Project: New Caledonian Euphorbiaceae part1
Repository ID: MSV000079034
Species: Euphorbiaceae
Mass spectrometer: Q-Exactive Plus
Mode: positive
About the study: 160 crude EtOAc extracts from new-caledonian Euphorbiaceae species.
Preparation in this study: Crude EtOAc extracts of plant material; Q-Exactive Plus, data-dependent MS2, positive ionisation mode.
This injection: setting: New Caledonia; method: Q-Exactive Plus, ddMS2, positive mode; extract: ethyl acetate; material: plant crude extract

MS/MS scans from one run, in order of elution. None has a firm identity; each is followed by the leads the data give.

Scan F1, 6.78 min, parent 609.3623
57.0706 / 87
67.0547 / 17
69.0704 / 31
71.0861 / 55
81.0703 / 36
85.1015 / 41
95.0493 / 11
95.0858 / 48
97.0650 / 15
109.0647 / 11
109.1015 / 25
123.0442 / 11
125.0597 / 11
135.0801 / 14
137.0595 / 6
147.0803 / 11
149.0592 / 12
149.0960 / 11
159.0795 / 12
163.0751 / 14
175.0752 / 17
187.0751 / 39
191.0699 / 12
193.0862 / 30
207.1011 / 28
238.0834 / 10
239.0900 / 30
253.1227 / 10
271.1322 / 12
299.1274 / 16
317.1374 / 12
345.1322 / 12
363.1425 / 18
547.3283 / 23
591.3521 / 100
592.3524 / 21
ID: Fragments with one fitting formula: 125.0597 C7H9O2+, 123.0442 C7H7O2+, 109.1015 C8H13+, 97.0650 C6H9O+, 95.0858 C7H11+, 95.0493 C6H7O+, 85.1015 C6H13+, 81.0703 C6H9+, 71.0861 C5H11+, 69.0704 C5H9+, 67.0547 C5H7+, 57.0706 C4H9+.

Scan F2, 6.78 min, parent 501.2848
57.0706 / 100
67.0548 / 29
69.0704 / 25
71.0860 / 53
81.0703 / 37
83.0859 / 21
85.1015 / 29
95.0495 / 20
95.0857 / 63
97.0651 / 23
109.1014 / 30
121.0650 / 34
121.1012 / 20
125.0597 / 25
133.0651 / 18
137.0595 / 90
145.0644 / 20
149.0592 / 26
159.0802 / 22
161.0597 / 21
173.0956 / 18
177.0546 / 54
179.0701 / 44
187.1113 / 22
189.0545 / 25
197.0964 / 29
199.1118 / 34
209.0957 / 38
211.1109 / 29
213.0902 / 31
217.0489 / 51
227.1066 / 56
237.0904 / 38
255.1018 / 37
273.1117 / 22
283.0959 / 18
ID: Fragments with one fitting formula: 125.0597 C7H9O2+, 121.1012 C9H13+, 121.0650 C8H9O+, 109.1014 C8H13+, 97.0651 C6H9O+, 95.0857 C7H11+, 95.0495 C6H7O+, 85.1015 C6H13+, 83.0859 C6H11+, 81.0703 C6H9+, 71.0860 C5H11+, 69.0704 C5H9+, 67.0548 C5H7+, 57.0706 C4H9+.

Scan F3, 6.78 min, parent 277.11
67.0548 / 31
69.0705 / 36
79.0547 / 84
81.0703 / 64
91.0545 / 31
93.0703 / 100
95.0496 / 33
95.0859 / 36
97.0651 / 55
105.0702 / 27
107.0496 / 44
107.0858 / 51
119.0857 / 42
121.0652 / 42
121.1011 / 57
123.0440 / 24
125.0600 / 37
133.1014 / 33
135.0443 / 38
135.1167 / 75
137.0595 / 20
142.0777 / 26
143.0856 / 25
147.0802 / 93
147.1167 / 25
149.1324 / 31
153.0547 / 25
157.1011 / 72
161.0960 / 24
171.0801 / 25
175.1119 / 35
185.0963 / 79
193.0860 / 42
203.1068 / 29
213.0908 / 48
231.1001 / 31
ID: Fragments with one fitting formula: 157.1011 C12H13+, 149.1324 C11H17+, 147.1167 C11H15+, 143.0856 C11H11+, 135.1167 C10H15+, 133.1014 C10H13+, 125.0600 C7H9O2+, 121.1011 C9H13+, 121.0652 C8H9O+, 119.0857 C9H11+, 107.0858 C8H11+, 107.0496 C7H7O+, 105.0702 C8H9+, 97.0651 C6H9O+, 95.0859 C7H11+, 95.0496 C6H7O+, 93.0703 C7H9+, 91.0545 C7H7+, 81.0703 C6H9+, 79.0547 C6H7+, 69.0705 C5H9+, 67.0548 C5H7+. Often a marker: 91.0545 (benzyl or tropylium); isomers are possible.

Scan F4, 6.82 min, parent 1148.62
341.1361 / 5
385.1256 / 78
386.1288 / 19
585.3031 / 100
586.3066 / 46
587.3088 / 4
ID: Ion formula probably C62H92NaO18+. The selected precursor is its M+1 isotope peak.

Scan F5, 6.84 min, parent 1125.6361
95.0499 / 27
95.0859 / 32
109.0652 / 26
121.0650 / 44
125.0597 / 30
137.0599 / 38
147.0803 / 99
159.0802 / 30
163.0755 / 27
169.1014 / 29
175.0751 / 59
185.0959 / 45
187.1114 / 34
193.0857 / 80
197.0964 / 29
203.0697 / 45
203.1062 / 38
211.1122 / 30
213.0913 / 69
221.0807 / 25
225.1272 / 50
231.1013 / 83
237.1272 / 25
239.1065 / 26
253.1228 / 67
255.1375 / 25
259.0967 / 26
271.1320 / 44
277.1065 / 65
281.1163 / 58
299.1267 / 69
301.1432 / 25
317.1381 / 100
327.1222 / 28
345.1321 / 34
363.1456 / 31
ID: Fragments with one fitting formula: 169.1014 C13H13+, 125.0597 C7H9O2+, 121.0650 C8H9O+, 109.0652 C7H9O+, 95.0859 C7H11+, 95.0499 C6H7O+.

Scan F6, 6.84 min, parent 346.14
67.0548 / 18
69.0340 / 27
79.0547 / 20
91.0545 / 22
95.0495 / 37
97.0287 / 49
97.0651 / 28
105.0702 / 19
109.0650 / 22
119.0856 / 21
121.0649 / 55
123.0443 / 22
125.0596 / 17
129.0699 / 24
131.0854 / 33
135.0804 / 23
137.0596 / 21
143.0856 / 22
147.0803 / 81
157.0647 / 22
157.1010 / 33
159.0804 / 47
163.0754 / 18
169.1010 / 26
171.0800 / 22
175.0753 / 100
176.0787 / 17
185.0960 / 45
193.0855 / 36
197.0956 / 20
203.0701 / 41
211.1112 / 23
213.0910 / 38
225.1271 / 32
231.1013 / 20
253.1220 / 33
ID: Fragments with one fitting formula: 169.1010 C13H13+, 157.1010 C12H13+, 143.0856 C11H11+, 135.0804 C9H11O+, 131.0854 C10H11+, 129.0699 C10H9+, 123.0443 C7H7O2+, 121.0649 C8H9O+, 119.0856 C9H11+, 109.0650 C7H9O+, 105.0702 C8H9+, 97.0651 C6H9O+, 97.0287 C5H5O2+, 95.0495 C6H7O+, 91.0545 C7H7+, 79.0547 C6H7+, 69.0340 C4H5O+, 67.0548 C5H7+. Often a marker: 91.0545 (benzyl or tropylium); isomers are possible.

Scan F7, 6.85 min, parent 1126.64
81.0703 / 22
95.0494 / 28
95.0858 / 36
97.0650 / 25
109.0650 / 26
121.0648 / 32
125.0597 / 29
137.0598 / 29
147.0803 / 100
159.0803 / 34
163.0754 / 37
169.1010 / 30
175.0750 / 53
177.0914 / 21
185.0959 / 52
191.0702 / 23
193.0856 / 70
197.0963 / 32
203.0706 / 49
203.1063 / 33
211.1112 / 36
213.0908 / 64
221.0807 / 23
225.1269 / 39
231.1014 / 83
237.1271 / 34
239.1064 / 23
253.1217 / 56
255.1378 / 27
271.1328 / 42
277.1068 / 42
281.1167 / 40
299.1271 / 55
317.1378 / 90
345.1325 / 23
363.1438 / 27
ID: Fragments with one fitting formula: 169.1010 C13H13+, 125.0597 C7H9O2+, 121.0648 C8H9O+, 109.0650 C7H9O+, 97.0650 C6H9O+, 95.0858 C7H11+, 95.0494 C6H7O+, 81.0703 C6H9+.

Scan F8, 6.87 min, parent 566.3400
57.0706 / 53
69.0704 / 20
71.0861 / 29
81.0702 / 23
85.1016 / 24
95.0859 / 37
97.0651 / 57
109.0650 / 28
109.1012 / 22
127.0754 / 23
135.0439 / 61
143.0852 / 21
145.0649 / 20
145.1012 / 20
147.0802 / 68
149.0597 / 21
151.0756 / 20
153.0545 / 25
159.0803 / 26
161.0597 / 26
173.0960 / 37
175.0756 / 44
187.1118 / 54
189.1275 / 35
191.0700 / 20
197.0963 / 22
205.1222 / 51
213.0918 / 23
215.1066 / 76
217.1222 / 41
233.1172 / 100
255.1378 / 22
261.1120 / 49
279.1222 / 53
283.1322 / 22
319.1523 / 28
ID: Ion formula probably C31H49O9+. The selected precursor is its M+1 isotope peak.

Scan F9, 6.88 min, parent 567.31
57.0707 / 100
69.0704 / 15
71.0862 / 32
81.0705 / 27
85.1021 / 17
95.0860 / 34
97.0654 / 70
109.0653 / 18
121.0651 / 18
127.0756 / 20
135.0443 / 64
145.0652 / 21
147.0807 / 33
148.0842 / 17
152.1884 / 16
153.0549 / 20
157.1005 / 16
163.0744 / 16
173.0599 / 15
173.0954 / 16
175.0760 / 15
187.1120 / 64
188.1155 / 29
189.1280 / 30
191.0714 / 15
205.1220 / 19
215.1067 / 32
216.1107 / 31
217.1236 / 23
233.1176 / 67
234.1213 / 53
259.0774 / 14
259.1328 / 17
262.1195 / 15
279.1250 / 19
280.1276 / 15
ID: Fragments with one fitting formula: 153.0549 C8H9O3+, 127.0756 C7H11O2+, 121.0651 C8H9O+, 109.0653 C7H9O+, 97.0654 C6H9O+, 95.0860 C7H11+, 81.0705 C6H9+, 71.0862 C5H11+, 69.0704 C5H9+, 57.0707 C4H9+.

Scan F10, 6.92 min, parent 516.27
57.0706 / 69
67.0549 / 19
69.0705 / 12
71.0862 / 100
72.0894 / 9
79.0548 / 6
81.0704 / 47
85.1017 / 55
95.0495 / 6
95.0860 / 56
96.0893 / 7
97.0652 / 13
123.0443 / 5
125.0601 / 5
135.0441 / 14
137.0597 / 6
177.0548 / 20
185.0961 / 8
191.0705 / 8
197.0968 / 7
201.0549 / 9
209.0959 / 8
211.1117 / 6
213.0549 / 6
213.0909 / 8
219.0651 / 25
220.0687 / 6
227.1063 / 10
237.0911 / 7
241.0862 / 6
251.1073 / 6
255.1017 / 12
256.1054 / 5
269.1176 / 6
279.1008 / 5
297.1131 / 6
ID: Fragments with one fitting formula: 125.0601 C7H9O2+, 123.0443 C7H7O2+, 97.0652 C6H9O+, 95.0860 C7H11+, 95.0495 C6H7O+, 85.1017 C6H13+, 81.0704 C6H9+, 79.0548 C6H7+, 71.0862 C5H11+, 69.0705 C5H9+, 67.0549 C5H7+, 57.0706 C4H9+.

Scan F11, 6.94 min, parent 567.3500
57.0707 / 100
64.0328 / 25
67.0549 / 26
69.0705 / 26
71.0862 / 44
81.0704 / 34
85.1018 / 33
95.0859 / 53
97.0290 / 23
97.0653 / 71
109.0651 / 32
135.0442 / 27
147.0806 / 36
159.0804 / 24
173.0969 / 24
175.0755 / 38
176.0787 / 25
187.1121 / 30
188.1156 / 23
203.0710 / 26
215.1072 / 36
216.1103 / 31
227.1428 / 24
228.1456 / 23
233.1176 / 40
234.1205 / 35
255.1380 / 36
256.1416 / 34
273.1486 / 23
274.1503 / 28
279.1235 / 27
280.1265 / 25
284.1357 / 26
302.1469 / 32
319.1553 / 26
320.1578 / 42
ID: Fragments with one fitting formula: 109.0651 C7H9O+, 97.0653 C6H9O+, 97.0290 C5H5O2+, 95.0859 C7H11+, 85.1018 C6H13+, 81.0704 C6H9+, 71.0862 C5H11+, 69.0705 C5H9+, 67.0549 C5H7+, 57.0707 C4H9+.

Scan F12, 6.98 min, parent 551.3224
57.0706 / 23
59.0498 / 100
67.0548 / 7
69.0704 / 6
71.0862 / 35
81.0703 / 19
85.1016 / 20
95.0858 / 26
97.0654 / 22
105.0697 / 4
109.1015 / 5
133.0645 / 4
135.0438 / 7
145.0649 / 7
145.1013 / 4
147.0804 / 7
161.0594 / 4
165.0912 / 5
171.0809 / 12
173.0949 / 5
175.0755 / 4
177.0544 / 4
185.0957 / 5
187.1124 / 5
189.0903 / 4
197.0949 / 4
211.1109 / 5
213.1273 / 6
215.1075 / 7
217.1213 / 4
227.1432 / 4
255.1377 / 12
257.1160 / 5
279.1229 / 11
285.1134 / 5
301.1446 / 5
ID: Fragments with one fitting formula: 97.0654 C6H9O+, 95.0858 C7H11+, 85.1016 C6H13+, 81.0703 C6H9+, 71.0862 C5H11+, 69.0704 C5H9+, 67.0548 C5H7+, 59.0498 C3H7O+, 57.0706 C4H9+.

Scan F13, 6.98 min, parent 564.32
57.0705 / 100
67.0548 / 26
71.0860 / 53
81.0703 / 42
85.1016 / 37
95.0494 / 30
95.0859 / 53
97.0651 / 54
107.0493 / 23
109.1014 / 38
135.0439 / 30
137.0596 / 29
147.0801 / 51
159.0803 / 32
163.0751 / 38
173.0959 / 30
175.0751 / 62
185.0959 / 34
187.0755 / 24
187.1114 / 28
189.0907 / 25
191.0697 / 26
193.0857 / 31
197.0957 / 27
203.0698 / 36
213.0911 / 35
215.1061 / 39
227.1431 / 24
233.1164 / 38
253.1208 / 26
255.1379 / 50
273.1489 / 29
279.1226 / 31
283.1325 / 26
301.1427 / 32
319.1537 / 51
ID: Fragments with one fitting formula: 109.1014 C8H13+, 107.0493 C7H7O+, 97.0651 C6H9O+, 95.0859 C7H11+, 95.0494 C6H7O+, 85.1016 C6H13+, 81.0703 C6H9+, 71.0860 C5H11+, 67.0548 C5H7+, 57.0705 C4H9+.

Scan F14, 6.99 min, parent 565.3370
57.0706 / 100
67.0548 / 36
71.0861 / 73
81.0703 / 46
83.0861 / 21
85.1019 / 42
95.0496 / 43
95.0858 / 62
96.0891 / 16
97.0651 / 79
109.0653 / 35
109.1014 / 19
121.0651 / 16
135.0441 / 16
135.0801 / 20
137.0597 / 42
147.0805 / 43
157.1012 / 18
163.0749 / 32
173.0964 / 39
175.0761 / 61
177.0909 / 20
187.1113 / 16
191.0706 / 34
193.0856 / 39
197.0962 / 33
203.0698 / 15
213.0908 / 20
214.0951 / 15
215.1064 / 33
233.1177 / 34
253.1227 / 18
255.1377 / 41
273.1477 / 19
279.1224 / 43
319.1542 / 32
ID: Fragments with one fitting formula: 157.1012 C12H13+, 121.0651 C8H9O+, 109.1014 C8H13+, 109.0653 C7H9O+, 97.0651 C6H9O+, 95.0858 C7H11+, 95.0496 C6H7O+, 85.1019 C6H13+, 83.0861 C6H11+, 81.0703 C6H9+, 71.0861 C5H11+, 67.0548 C5H7+, 57.0706 C4H9+.

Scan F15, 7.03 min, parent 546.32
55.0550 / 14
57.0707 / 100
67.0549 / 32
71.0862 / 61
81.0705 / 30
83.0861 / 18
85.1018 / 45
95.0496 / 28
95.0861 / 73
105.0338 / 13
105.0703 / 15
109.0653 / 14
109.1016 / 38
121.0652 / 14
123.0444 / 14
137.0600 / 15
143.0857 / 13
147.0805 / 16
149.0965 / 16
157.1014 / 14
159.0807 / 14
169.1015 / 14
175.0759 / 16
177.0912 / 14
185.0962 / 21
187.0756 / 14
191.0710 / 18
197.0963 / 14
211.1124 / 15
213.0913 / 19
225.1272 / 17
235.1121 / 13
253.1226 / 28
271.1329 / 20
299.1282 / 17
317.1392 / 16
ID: Fragments with one fitting formula: 169.1015 C13H13+, 157.1014 C12H13+, 149.0965 C10H13O+, 143.0857 C11H11+, 123.0444 C7H7O2+, 121.0652 C8H9O+, 109.1016 C8H13+, 109.0653 C7H9O+, 105.0703 C8H9+, 95.0861 C7H11+, 95.0496 C6H7O+, 85.1018 C6H13+, 83.0861 C6H11+, 81.0705 C6H9+, 71.0862 C5H11+, 67.0549 C5H7+, 57.0707 C4H9+, 55.0550 C4H7+.

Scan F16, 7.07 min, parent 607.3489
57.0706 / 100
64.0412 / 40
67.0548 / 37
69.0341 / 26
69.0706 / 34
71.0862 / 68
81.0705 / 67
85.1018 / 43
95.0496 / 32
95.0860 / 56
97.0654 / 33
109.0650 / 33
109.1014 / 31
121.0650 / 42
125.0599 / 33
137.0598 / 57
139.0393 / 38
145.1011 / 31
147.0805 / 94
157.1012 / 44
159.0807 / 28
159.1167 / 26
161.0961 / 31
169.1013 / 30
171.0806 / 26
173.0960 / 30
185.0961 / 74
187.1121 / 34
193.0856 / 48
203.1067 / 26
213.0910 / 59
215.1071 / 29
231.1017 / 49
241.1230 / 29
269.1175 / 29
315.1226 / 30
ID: Fragments with one fitting formula: 169.1013 C13H13+, 159.1167 C12H15+, 157.1012 C12H13+, 145.1011 C11H13+, 139.0393 C7H7O3+, 125.0599 C7H9O2+, 121.0650 C8H9O+, 109.1014 C8H13+, 109.0650 C7H9O+, 97.0654 C6H9O+, 95.0860 C7H11+, 95.0496 C6H7O+, 85.1018 C6H13+, 81.0705 C6H9+, 71.0862 C5H11+, 69.0706 C5H9+, 69.0341 C4H5O+, 67.0548 C5H7+, 57.0706 C4H9+.
